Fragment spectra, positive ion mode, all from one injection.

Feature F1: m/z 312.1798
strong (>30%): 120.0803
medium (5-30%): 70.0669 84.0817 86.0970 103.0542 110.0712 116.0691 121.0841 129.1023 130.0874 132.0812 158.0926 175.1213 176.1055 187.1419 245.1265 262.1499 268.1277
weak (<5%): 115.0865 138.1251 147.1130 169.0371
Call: Small ions: 132.0812 C9H10N+, 129.1023 C6H13N2O+, 103.0542 C8H7+, 86.0970 C5H12N+. Formula: undetermined. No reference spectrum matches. RT 163 s.

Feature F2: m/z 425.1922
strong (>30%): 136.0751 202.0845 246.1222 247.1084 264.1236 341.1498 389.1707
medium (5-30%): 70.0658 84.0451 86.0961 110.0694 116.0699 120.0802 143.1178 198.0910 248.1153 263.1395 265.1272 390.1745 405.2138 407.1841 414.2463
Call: Ion C20H29N2O8+, likely [M+H]+ of C20H28N2O8; structure open. Likely class: Carboxylic acids and derivatives. This scan alone may not settle the call. Estimated probability 0.90. RT 164 s.
Fragment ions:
  70.0658 C4H8N+
  84.0451 C4H6NO+
  86.0961 C5H12N+
  116.0699 C5H10NO2+
  136.0751 C8H10NO+
  143.1178 C7H15N2O+
  198.0910 C13H12NO+
  202.0845 C12H12NO2+
  247.1084 C13H15N2O3+
  263.1395 C14H19N2O3+
  264.1236 C14H18NO4+
  341.1498 C19H21N2O4+
  389.1707 C20H25N2O6+
Chance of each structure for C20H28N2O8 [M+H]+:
  16% O=C(CNC(Cc1ccccc1)C(=O)N1CCCC1C(=O)O)C(O)C(O)C(O)CO (in silico)
  3% O=C(O)C1CCCN1C(=O)C(Cc1ccccc1)NCC1(O)OC(CO)C(O)C1O (in silico)
  81% other

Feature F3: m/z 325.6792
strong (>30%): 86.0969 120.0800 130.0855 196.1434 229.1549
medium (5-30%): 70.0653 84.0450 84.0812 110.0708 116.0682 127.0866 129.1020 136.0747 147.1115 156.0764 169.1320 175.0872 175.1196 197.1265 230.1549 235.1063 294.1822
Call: Small ions: 110.0708 C5H8N3+, 86.0969 C5H12N+, 84.0812 C5H10N+, 84.0450 C4H6NO+, 70.0653 C4H8N+. Formula: undetermined. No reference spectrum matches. RT 164 s.

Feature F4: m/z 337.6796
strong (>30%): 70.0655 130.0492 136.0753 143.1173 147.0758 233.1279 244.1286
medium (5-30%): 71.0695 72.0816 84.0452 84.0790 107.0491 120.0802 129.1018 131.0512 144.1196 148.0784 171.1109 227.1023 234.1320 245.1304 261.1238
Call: Small ions: 130.0492 C5H8NO3+, 107.0491 C7H7O+, 70.0655 C4H8N+. Formula: undetermined. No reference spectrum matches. RT 165 s.

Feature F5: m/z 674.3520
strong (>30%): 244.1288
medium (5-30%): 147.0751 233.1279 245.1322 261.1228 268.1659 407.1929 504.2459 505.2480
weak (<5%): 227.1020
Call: [M+H]+ of C32H47N7O9; a weak lead is CC(N)C(=O)NC(C(=O)N1CCCC1C(=O)NC(Cc1ccc(O)cc1)C(=O)N1CCCC1C(=O)NC(CCC(N)=O)C(=O)O)C(C)C or something close to it. Estimated probability 0.51. RT 165 s.
Fragment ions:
  147.0751 C5H11N2O3+
  233.1279 C13H17N2O2+
  261.1228 C14H17N2O3+
Chance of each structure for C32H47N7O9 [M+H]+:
  51% CC(N)C(=O)NC(C(=O)N1CCCC1C(=O)NC(Cc1ccc(O)cc1)C(=O)N1CCCC1C(=O)NC(CCC(N)=O)C(=O)O)C(C)C
  49% other

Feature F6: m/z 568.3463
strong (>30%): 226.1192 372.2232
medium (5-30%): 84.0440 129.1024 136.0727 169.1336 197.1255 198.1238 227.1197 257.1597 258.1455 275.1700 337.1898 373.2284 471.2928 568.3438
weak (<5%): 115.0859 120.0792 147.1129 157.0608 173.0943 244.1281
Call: Likely CC(C)C(NC(=O)C1CCCN1)C(=O)N1CCCC1C(=O)NC(CCC(N)=O)C(=O)NC(CCCCN)C(=O)O or a close isomer (C26H45N7O7, [M+H]+). Likely class: Polypeptides. Estimated probability 0.73. RT 167 s.
Fragment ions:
  84.0440 C4H6NO+
  115.0859 C5H11N2O+
  129.1024 C6H13N2O+
  147.1129 C6H15N2O2+
  169.1336 C9H17N2O+
  198.1238 C9H16N3O2+
  244.1281 C10H18N3O4+
  257.1597 C11H21N4O3+
  275.1700 C11H23N4O4+
  372.2232 C16H30N5O5+
  471.2928 C21H39N6O6+
  568.3438 C26H46N7O7+ (precursor)
Chance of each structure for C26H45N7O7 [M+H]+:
  73% CC(C)C(NC(=O)C1CCCN1)C(=O)N1CCCC1C(=O)NC(CCC(N)=O)C(=O)NC(CCCCN)C(=O)O
  27% other

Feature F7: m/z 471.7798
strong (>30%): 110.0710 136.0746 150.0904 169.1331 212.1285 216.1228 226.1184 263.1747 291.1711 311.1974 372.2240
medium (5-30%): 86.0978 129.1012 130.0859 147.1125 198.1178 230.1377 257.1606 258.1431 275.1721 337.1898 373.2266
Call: Small ions: 147.1125 C6H15N2O2+. Formula: undetermined. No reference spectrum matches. RT 167 s.

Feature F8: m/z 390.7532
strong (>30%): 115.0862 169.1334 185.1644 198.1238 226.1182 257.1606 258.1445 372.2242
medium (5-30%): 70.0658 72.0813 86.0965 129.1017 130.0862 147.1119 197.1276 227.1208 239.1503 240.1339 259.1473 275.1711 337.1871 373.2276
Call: Small ions: 169.1334 C9H17N2O+, 147.1119 C6H15N2O2+, 130.0862 C6H12NO2+, 115.0862 C5H11N2O+, 86.0965 C5H12N+, 72.0813 C4H10N+, 70.0658 C4H8N+. Formula: undetermined. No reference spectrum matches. RT 168 s.

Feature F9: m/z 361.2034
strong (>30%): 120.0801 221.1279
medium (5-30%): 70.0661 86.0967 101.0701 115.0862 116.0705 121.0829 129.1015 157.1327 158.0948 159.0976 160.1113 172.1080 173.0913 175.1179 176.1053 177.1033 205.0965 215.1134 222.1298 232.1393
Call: Small ions: 160.1113 C11H14N+, 116.0705 C5H10NO2+, 115.0862 C5H11N2O+, 101.0701 C4H9N2O+, 86.0967 C5H12N+. Formula: undetermined. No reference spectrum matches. RT 170 s.

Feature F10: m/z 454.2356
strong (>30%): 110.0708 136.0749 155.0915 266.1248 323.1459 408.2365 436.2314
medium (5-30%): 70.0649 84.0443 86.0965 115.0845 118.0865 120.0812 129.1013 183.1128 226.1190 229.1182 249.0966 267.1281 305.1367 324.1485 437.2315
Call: Small ions: 155.0915 C6H11N4O+, 118.0865 C5H12NO2+, 110.0708 C5H8N3+, 86.0965 C5H12N+, 84.0443 C4H6NO+, 70.0649 C4H8N+. Formula: undetermined. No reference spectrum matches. RT 171 s.

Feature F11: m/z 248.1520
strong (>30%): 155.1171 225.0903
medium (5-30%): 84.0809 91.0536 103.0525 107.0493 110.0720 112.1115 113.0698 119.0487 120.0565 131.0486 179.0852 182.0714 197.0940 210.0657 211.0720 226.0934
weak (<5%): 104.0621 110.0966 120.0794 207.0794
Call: Small ions: 113.0698 C5H9N2O+, 112.1115 C7H14N+, 84.0809 C5H10N+. Formula: undetermined. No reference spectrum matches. RT 172 s.

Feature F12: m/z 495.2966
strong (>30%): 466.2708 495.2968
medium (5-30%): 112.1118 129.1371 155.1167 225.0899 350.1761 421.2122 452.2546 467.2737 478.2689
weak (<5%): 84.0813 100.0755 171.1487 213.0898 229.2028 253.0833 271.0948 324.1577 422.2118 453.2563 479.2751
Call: Ion C28H39N4O4+, likely [M+H]+ of C28H38N4O4; structure open. Likely class: Macrolactams. Estimated probability 0.75. RT 173 s.
Fragment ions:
  84.0813 C5H10N+
  100.0755 C5H10NO+
  112.1118 C7H14N+
  155.1167 C8H15N2O+
  171.1487 C9H19N2O+
  213.0898 C14H13O2+
  225.0899 C15H13O2+
  253.0833 C14H11N3O2+•
  271.0948 C16H15O4+
  324.1577 C20H22NO3+
  421.2122 C25H29N2O4+
  452.2546 C26H34N3O4+
  466.2708 C27H36N3O4+
  478.2689 C28H36N3O4+
  495.2968 C28H39N4O4+ (precursor)
Chance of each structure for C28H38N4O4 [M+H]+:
  17% O=C1CC2NCCCNCCCCN(CCCN1)C(=O)CCc1ccc(O)c(c1)Oc1ccc2cc1 (in silico)
  83% other

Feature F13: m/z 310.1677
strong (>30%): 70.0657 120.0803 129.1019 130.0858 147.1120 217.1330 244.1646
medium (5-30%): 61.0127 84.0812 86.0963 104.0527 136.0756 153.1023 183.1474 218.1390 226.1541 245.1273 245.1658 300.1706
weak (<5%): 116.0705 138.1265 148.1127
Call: Small ions: 153.1023 C8H13N2O+, 136.0756 C8H10NO+, 86.0963 C5H12N+, 84.0812 C5H10N+, 70.0657 C4H8N+. Formula: undetermined. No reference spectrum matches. RT 174 s.

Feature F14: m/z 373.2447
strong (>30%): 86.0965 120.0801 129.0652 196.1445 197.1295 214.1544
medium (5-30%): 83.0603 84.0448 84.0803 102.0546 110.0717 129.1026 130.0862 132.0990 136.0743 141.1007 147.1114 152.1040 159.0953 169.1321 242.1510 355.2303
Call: [M+H]+ of C17H32N4O5; a weak lead is Gln-Leu-Ile, CCC(C)C(NC(=O)C(CC(C)C)NC(=O)C(N)CCC(N)=O)C(=O)O or something close to it. Estimated probability 0.52. RT 175 s.
Fragment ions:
  83.0603 C4H7N2+
  84.0448 C4H6NO+
  84.0803 C5H10N+
  86.0965 C5H12N+
  102.0546 C4H8NO2+
  110.0717 C5H8N3+
  129.0652 C5H9N2O2+
  129.1026 C6H13N2O+
  130.0862 C6H12NO2+
  169.1321 C9H17N2O+
  196.1445 C10H18N3O+
  214.1544 C10H20N3O2+
Chance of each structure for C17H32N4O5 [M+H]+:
  13% Gln-Ile-Leu, CCC(C)C(NC(=O)C(N)CCC(N)=O)C(=O)NC(CC(C)C)C(=O)O
  12% Gln-Leu-Leu, CC(C)CC(NC(=O)C(CC(C)C)NC(=O)C(N)CCC(N)=O)C(=O)O
  8% Gln-Leu-Ile, CCC(C)C(NC(=O)C(CC(C)C)NC(=O)C(N)CCC(N)=O)C(=O)O
  6% Gln-Ile-Ile, CCC(C)C(NC(=O)C(NC(=O)C(N)CCC(N)=O)C(C)CC)C(=O)O
  61% other

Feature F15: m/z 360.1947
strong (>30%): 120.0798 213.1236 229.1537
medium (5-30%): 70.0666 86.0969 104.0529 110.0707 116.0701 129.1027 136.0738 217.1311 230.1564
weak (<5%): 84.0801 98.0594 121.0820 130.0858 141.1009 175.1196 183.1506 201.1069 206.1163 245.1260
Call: Ion C16H30N3O4S+, likely [M+H]+ of C16H29N3O4S; structure open. Estimated probability 0.71. RT 175 s.
Fragment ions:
  84.0801 C5H10N+
  86.0969 C5H12N+
  104.0529 C4H10NS+
  110.0707 C5H8N3+
  116.0701 C5H10NO2+
  129.1027 C6H13N2O+
  130.0858 C6H12NO2+
  141.1009 C7H13N2O+
  213.1236 C10H17N2O3+
  229.1537 C11H21N2O3+

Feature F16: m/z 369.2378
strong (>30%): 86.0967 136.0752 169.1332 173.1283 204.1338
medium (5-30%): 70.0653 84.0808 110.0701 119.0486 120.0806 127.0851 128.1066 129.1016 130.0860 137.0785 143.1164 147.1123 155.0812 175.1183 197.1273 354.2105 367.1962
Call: Small ions: 169.1332 C9H17N2O+, 155.0812 C7H11N2O2+, 147.1123 C6H15N2O2+, 130.0860 C6H12NO2+, 110.0701 C5H8N3+, 86.0967 C5H12N+, 84.0808 C5H10N+, 70.0653 C4H8N+. Candidate ion formulas, none certain: C19H33N2O5+, score 0.09. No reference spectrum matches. RT 176 s.

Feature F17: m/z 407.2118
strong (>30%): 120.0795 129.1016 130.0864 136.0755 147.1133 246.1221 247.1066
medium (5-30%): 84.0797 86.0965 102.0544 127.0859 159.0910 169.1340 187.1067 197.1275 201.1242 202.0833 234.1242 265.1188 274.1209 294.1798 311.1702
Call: Small ions: 169.1340 C9H17N2O+, 159.0910 C10H11N2+, 136.0755 C8H10NO+, 130.0864 C6H12NO2+, 102.0544 C4H8NO2+, 86.0965 C5H12N+, 84.0797 C5H10N+. Candidate ion formulas, none certain: C20H31N4O3S+, score 0.11. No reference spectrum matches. RT 177 s.

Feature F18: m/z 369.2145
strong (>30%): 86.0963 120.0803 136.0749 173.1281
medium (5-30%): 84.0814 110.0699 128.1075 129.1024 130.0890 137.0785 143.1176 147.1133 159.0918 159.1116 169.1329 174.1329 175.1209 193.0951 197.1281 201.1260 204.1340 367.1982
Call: Best ion formula, uncertain: C20H30N2NaO3+. This ion alone may not settle the call. Estimated probability 0.74. RT 177 s.
Fragment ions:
  84.0814 C5H10N+
  86.0963 C5H12N+
  128.1075 C7H14NO+
  129.1024 C6H13N2O+
  136.0749 C8H10NO+
  143.1176 C7H15N2O+
  159.0918 C10H11N2+
  159.1116 C7H15N2O2+
  169.1329 C9H17N2O+
  173.1281 C8H17N2O2+
  175.1209 C9H16N2Na+
  193.0951 C8H14N2NaO2+
  197.1281 C10H17N2O2+
  201.1260 C14H17O+

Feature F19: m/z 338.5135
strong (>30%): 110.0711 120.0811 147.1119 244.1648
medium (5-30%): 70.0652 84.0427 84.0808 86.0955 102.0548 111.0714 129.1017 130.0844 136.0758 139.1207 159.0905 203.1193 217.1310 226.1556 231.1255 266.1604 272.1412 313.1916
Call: Small ions: 136.0758 C8H10NO+, 102.0548 C4H8NO2+, 86.0955 C5H12N+, 84.0808 C5H10N+, 70.0652 C4H8N+. Formula: undetermined. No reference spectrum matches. RT 179 s.

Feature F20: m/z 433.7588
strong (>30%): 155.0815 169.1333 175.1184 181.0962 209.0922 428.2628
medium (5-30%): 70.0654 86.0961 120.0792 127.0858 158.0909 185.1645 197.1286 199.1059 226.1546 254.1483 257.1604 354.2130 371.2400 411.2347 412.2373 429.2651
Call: Small ions: 169.1333 C9H17N2O+, 86.0961 C5H12N+, 70.0654 C4H8N+. Formula: undetermined. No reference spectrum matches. RT 179 s.

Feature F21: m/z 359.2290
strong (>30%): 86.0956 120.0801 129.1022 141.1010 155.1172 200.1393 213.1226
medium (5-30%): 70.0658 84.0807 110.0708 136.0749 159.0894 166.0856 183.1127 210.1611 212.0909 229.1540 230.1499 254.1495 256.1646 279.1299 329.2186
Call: Best ion formula, uncertain: C16H31N4O5+. Estimated probability 0.58. RT 180 s.
Fragment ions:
  70.0658 C4H8N+
  84.0807 C5H10N+
  86.0956 C5H12N+
  110.0708 C5H8N3+
  129.1022 C6H13N2O+
  136.0749 C8H10NO+
  141.1010 C7H13N2O+
  155.1172 C8H15N2O+
  166.0856 C9H12NO2+
  183.1127 C9H15N2O2+
  200.1393 C9H18N3O2+
  212.0909 C10H14NO4+
  213.1226 C10H17N2O3+
  229.1540 C11H21N2O3+
  230.1499 C10H20N3O3+
  254.1495 C12H20N3O3+
  256.1646 C12H22N3O3+
  329.2186 C15H29N4O4+
Chance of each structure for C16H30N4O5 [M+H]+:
  13% Leu-Asn-Ile, CCC(C)C(NC(=O)C(CC(N)=O)NC(=O)C(N)CC(C)C)C(=O)O
  7% Ile-Asn-Ile, CCC(C)C(N)C(=O)NC(CC(N)=O)C(=O)NC(C(=O)O)C(C)CC
  6% Leu-Asn-Leu, CC(C)CC(N)C(=O)NC(CC(N)=O)C(=O)NC(CC(C)C)C(=O)O
  74% other

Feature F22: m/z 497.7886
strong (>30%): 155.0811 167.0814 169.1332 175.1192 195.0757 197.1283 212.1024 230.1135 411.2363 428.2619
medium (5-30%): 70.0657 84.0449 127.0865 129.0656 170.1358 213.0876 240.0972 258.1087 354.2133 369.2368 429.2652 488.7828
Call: Small ions: 129.0656 C5H9N2O2+, 127.0865 C6H11N2O+, 84.0449 C4H6NO+, 70.0657 C4H8N+. Formula: undetermined. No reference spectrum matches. RT 181 s.

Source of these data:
Source: Mus musculus
MS platform: impact
Study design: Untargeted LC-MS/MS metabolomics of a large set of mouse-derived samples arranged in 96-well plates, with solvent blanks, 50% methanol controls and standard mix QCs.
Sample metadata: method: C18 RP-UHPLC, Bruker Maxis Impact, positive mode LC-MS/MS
Tags: GNPS, Metabolomics, mus musculus
